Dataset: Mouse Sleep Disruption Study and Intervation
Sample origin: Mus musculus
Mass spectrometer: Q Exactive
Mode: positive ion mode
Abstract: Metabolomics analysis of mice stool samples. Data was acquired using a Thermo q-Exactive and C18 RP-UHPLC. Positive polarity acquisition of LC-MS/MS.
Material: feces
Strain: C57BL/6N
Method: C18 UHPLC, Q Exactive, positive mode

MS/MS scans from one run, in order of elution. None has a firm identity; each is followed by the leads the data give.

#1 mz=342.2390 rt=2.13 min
strong (>30%): 116.0706 [C5H10NO2+] 86.0965 [C5H12N+] 70.0654 [C4H8N+] 199.1803 [C11H23N2O+]
medium (5-30%): 227.1754 [C12H23N2O2+] 210.1486 [C12H20NO2+] 163.0752 [C10H11O2+] 129.1023 [C6H13N2O+] 84.0809 [C5H10N+] 72.0811 [C4H10N+] 229.1543 [C11H21N2O3+] 212.0918 [C10H14NO4+] 184.0968 [C9H14NO3+] 342.2371 [precursor]
weak (<5%): 117.0743 301.0721 325.1738 110.0712 [C5H8N3+] 87.0998 200.1834 120.0807 255.1700
Annotation: Tentatively Ile-Ile-Pro, CCC(C)C(N)C(=O)NC(C(=O)N1CCCC1C(=O)O)C(C)CC or a related isomer (C17H31N3O4, [M+H]+). Likely class: Carboxylic acids and derivatives. Estimated probability 0.52.
Candidates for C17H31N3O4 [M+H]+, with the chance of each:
- 0.25 Ile-Ile-Pro, CCC(C)C(N)C(=O)NC(C(=O)N1CCCC1C(=O)O)C(C)CC
- 0.08 Ile-Leu-Pro, CCC(C)C(N)C(=O)NC(CC(C)C)C(=O)N1CCCC1C(=O)O
- 0.05 Leu-Ile-Pro, CCC(C)C(NC(=O)C(N)CC(C)C)C(=O)N1CCCC1C(=O)O
- 0.05 Leu-Leu-Pro, CC(C)CC(N)C(=O)NC(CC(C)C)C(=O)N1CCCC1C(=O)O
- 0.57 other

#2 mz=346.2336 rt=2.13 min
strong (>30%): 187.1439 [C9H19N2O2+]
medium (5-30%): 86.0965 [C5H12N+] 215.1390 [C10H19N2O3+] 101.0709 [C4H9N2O+] 188.1476 70.0654 [C4H8N+] 74.0603 [C3H8NO+] 84.0808 [C5H10N+] 72.0811 [C4H10N+] 143.1174 [C7H15N2O+]
weak (<5%): 142.1224 [C8H16NO+] 116.0705 160.1084 84.0443 216.1414 120.0805 110.0712 129.1021 132.1018 56.0500 69.0702
Annotation: Tentatively Thr-Leu-Ile, CCC(C)C(NC(=O)C(CC(C)C)NC(=O)C(N)C(C)O)C(=O)O or a related isomer (C16H31N3O5, [M+H]+). Likely class: Polypeptides. Estimated probability 0.52.
Candidates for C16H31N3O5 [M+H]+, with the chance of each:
- 0.13 Thr-Ile-Ile, CCC(C)C(NC(=O)C(NC(=O)C(N)C(C)O)C(C)CC)C(=O)O
- 0.07 Thr-Ile-Leu, CCC(C)C(NC(=O)C(N)C(C)O)C(=O)NC(CC(C)C)C(=O)O
- 0.05 Thr-Leu-Ile, CCC(C)C(NC(=O)C(CC(C)C)NC(=O)C(N)C(C)O)C(=O)O
- 0.75 other

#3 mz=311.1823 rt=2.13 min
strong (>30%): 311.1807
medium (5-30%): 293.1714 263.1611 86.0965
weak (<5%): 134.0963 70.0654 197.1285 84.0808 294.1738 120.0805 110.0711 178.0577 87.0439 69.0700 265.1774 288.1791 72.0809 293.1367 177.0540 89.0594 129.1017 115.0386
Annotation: Mass differences fit H2O to 293.1714, CH2O2 to 265.1774. Low-mass fragments fit 134.0963 C9H12N+, 120.0805 C8H10N+, 115.0386 C5H7O3+, 89.0594 C4H9O2+, 87.0439 C4H7O2+, 86.0965 C5H12N+, 84.0808 C5H10N+, 72.0809 C4H10N+, 70.0654 C4H8N+, 69.0700 C5H9+. Commonly read as 120.0805 (phenylalanine immonium), 86.0965 (leucine or isoleucine immonium), 84.0808 (lysine or pipecolate immonium), though other structures fit. Candidate ion formulas, none certain: C12H27N2O7+ (80% of fragment height). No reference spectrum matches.

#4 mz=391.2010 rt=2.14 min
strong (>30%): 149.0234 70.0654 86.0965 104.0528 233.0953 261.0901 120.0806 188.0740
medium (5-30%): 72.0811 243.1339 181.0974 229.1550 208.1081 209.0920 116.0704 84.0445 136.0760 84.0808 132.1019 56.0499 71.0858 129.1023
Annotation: Candidate ion formulas, none certain: C24H27N2O3+ (83% of fragment height); C16H31N4O5S+ (100% of fragment height). The first would be C24H26N2O3 as [M+H]+. If C24H27N2O3+: main product ions: 261.0901 C18H13O2+, 233.0953 C17H13O+, 209.0920 C10H13N2O3+, 181.0974 C9H13N2O2+, 149.0234 C8H5O3+, 136.0760 C8H10NO+, 132.1019 C6H14NO2+, 129.1023 C6H13N2O+, 120.0806 C8H10N+, 116.0704 C5H10NO2+, 86.0965 C5H12N+, 84.0808 C5H10N+, 84.0445 C4H6NO+, 72.0811 C4H10N+, 71.0858 C5H11+, 70.0654 C4H8N+, 56.0499 C3H6N+. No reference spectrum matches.

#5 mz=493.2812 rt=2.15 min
strong (>30%): 493.2809 [precursor] 265.0854 [C17H13O3+] 155.1178 [C8H15N2O+]
medium (5-30%): 251.0698 [C16H11O3+] 98.0964 [C6H12N+] 119.0491 [C8H7O+] 229.2021 [C11H25N4O+] 100.0757 [C5H10NO+] 112.1120 [C7H14N+] 120.0571 [C8H8O+•] 86.0965 [C5H12N+] 70.0654 [C4H8N+] 84.0809 [C5H10N+] 266.0889 129.1385 [C7H17N2+] 214.1912 [C11H24N3O+] 464.2543 [C27H34N3O4+ (loss of CH3N)] 212.1755 [C11H22N3O+] 322.1431 [C20H20NO3+] 72.0811 [C4H10N+] 476.2548 [C28H34N3O4+ (loss of NH3)] 120.0805 [C8H10N+]
Annotation: Tentatively O=C1C2c3cc(ccc3OC2c2ccc(O)cc2)C2CC(O)=NCCCN1CCCCNCCCN2 or a related isomer (C28H36N4O4, [M+H]+). Estimated probability 0.51.
Candidates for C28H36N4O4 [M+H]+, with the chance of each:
- 0.35 O=C1C2c3cc(ccc3OC2c2ccc(O)cc2)C2CC(O)=NCCCN1CCCCNCCCN2
- 0.12 O=C1CC2NCCCNCCCCN(CCCN1)C(=O)C=Cc1ccc(O)c(c1)Oc1ccc2cc1
- 0.11 O=C1CC2NCCCNCCCCN(CCCN1)C(=O)C1c3c(cccc32)OC1c1ccc(O)cc1
- 0.06 O=C1CC2NCCCCNCCCN(CCCN1)C(=O)C1c3cc2ccc3OC1c1ccc(O)cc1
- 0.36 other

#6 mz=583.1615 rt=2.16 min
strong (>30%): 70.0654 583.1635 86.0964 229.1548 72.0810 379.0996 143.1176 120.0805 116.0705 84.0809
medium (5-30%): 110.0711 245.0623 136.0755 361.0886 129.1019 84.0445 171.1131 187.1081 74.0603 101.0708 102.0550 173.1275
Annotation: Low-mass fragments fit 120.0805 C8H10N+, 116.0705 C5H10NO2+, 102.0550 C4H8NO2+, 101.0708 C4H9N2O+, 86.0964 C5H12N+, 84.0809 C5H10N+, 84.0445 C4H6NO+, 74.0603 C3H8NO+, 72.0810 C4H10N+, 70.0654 C4H8N+. Commonly read as 120.0805 (phenylalanine immonium), 86.0964 (leucine or isoleucine immonium), 84.0809 (lysine or pipecolate immonium), though other structures fit. Candidate ion formulas, none certain: C21H31N2O17+ (95% of fragment height). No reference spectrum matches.

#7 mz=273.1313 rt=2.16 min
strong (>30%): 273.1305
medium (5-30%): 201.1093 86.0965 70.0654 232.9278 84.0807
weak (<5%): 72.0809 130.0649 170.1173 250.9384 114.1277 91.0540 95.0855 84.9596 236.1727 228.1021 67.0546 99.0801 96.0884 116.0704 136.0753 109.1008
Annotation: Low-mass fragments fit 130.0649 C9H8N+, 116.0704 C5H10NO2+, 114.1277 C7H16N+, 109.1008 C8H13+, 95.0855 C7H11+, 91.0540 C7H7+, 86.0965 C5H12N+, 84.0807 C5H10N+, 72.0809 C4H10N+, 70.0654 C4H8N+, 67.0546 C5H7+. Commonly read as 130.0649 (indole methylene), 86.0965 (leucine or isoleucine immonium), 84.0807 (lysine or pipecolate immonium), though other structures fit. No confident formula. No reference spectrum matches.

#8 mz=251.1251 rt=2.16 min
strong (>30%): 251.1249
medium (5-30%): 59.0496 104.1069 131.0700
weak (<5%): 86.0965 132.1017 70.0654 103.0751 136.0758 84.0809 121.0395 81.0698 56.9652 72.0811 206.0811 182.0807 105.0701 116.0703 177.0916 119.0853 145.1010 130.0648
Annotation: Low-mass fragments fit 104.1069 C5H14NO+, 86.0965 C5H12N+, 84.0809 C5H10N+, 81.0698 C6H9+, 72.0811 C4H10N+, 70.0654 C4H8N+, 59.0496 C3H7O+. Commonly read as 104.1069 (choline), 86.0965 (leucine or isoleucine immonium), though other structures fit. No confident formula. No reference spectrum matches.
